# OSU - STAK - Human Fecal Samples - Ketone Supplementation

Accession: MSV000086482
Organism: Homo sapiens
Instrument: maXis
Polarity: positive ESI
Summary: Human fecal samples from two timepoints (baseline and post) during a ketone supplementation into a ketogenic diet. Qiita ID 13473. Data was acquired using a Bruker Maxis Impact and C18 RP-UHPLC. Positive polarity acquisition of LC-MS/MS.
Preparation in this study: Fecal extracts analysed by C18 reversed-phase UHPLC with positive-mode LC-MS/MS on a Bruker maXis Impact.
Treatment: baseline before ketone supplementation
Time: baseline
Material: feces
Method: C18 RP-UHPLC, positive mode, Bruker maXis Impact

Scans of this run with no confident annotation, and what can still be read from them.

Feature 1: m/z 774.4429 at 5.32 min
W (0-5%): m/z 345.1798	360.2002	650.3605
M (5-25%): m/z 181.1049	304.1726	305.1832	358.1856	359.1949	483.2698	485.2838	649.3586 [C36H49N4O7+ (loss of C7H11NO)]
S (25-100%): m/z 180.1014 [C10H14NO2+]	303.1698 [C17H23N2O3+]	357.1805 [C20H25N2O4+]	482.2640 [C27H36N3O5+]	484.2798 [C27H38N3O5+]
Interpretation: Best ion formula, uncertain: C43H60N5O8+. Estimated probability 0.60.

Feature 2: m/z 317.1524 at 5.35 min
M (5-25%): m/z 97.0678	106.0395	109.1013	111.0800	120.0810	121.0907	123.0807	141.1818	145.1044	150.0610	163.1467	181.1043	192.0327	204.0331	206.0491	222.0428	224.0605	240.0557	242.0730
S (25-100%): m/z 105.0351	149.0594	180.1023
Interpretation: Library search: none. Tentative formulas, best first: C14H25N2O4S+ (52% of fragment height). Small ions: 123.0807 C8H11O+, 120.0810 C8H10N+, 109.1013 C8H13+.

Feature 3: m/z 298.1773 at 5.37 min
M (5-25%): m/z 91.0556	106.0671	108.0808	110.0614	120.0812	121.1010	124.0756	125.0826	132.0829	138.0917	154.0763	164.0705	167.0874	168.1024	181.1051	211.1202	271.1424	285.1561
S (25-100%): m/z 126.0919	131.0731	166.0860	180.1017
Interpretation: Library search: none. No formula scored well. Small ions: 168.1024 C9H14NO2+, 138.0917 C8H12NO+, 126.0919 C7H12NO+, 124.0756 C7H10NO+, 121.1010 C9H13+, 120.0812 C8H10N+, 108.0808 C7H10N+.

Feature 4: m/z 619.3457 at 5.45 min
W (0-5%): m/z 314.1532	413.9820
M (5-25%): m/z 148.0727 [C7H11NNaO+]	180.1009 [C10H14NO2+]	203.0879	313.1509	316.1721	325.1500 [C14H21N4O5+]	328.1725	331.9512	393.9736	415.9748	455.9847	475.9914	477.9887	558.0181	617.3293	619.3440 [C33H48N4NaO6+ precursor]
S (25-100%): m/z 202.0827 [C7H12N3O4+]	315.1672	327.1681 [C17H24N2NaO3+]	540.0060
Interpretation: [M+Na]+ of C33H48N4O6, probably Stercobilinogen, CCC1C(=O)NC(Cc2[nH]c(Cc3[nH]c(CC4NC(=O)C(C)C4CC)c(C)c3CCC(=O)O)c(CCC(=O)O)c2C)C1C. Estimated probability 0.71.
Structure candidates for C33H48N4O6 [M+Na]+, most likely first: Stercobilinogen, CCC1C(=O)NC(Cc2[nH]c(Cc3[nH]c(CC4NC(=O)C(C)C4CC)c(C)c3CCC(=O)O)c(CCC(=O)O)c2C)C1C (71%); other (29%)

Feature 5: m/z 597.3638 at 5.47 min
W (0-5%): m/z 470.2657
M (5-25%): m/z 181.1046	303.1699 [C17H23N2O3+]	305.1841
S (25-100%): m/z 180.1015 [C10H14NO2+]
Interpretation: [M+H]+ of C33H48N4O6, probably Stercobilinogen, CCC1C(=O)NC(Cc2[nH]c(Cc3[nH]c(CC4NC(=O)C(C)C4CC)c(C)c3CCC(=O)O)c(CCC(=O)O)c2C)C1C. Likely class: Tetrapyrroles and derivatives. Estimated probability 0.70.
Structure candidates for C33H48N4O6 [M+H]+, most likely first: Stercobilinogen, CCC1C(=O)NC(Cc2[nH]c(Cc3[nH]c(CC4NC(=O)C(C)C4CC)c(C)c3CCC(=O)O)c(CCC(=O)O)c2C)C1C (70%); other (30%)

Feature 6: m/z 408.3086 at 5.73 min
M (5-25%): m/z 133.1004 [C10H13+]	159.1165 [C12H15+]	161.1318 [C12H17+]	199.1474 [C15H19+]	201.1623	213.1623	215.1785 [C16H23+ (loss of C8H19NO4)]	307.2409 [C23H31+ (loss of CH11NO4)]	327.2647	335.2365	337.2523 [C24H33O+ (loss of H9NO3)]	354.2505	372.2588	373.2719 [C24H37O3+ (loss of H2O + NH3)]
S (25-100%): m/z 145.1005 [C11H13+]	147.1166 [C11H15+]	309.2573 [C23H33+ (loss of CH9NO4)]	325.2520 [C23H33O+ (loss of CH9NO3)]	326.2542	353.2448	355.2622 [C24H35O2+ (loss of 2 H2O + NH3)]	371.2574
Interpretation: [M+NH4]+ of C24H38O4; probably 12-Ketolithocholic acid, CC(CCC(=O)O)C1CCC2C3CCC4CC(O)CCC4(C)C3CC(=O)C12C or a near isomer. Estimated probability 0.87.
Structure candidates for C24H38O4 [M+NH4]+, most likely first: 12-Ketolithocholic acid, CC(CCC(=O)O)C1CCC2C3CCC4CC(O)CCC4(C)C3CC(=O)C12C (40%); 7alpha-hydroxy-3-oxo-5beta-cholan-24-oate, CC(CCC(=O)O)C1CCC2C3C(O)CC4CC(=O)CCC4(C)C3CCC12C (8%); 7beta-Hydroxy-12-oxo-5beta-cholan-24-oic Acid, CC(CCC(=O)O)C1CCC2C3C(O)CC4CCCCC4(C)C3CC(=O)C12C (5%); CC(CCC(=O)O)C1CCC2C3CC(=O)C4CC(O)CCC4(C)C3CCC12C (3%); other (44%)

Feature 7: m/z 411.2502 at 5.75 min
W (0-5%): m/z 121.1002 [C9H13+]	131.0862 [C10H11+]	169.0996	173.1300	207.1369 [C13H19O2+]	214.1662	215.1772	311.2699	337.2532 [C24H33O+ (loss of H3NaO3)]
M (5-25%): m/z 105.0737	123.0417 [C5H8NaO2+]	145.1024	147.1196	197.1305	199.1465	309.2557	310.2624	355.2629	356.2652	357.2839	395.2931
S (25-100%): m/z 411.2491 [C24H36NaO4+ precursor]
Interpretation: Best ion formula, uncertain: C24H36NaO4+. Estimated probability 0.73.

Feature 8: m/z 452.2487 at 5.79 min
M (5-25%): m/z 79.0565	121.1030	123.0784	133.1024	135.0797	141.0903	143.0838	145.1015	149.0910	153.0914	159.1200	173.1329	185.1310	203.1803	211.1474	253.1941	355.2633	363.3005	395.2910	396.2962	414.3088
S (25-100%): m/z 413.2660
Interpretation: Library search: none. No formula scored well. Small ions: 173.1329 C13H17+, 153.0914 C9H13O2+, 145.1015 C11H13+.
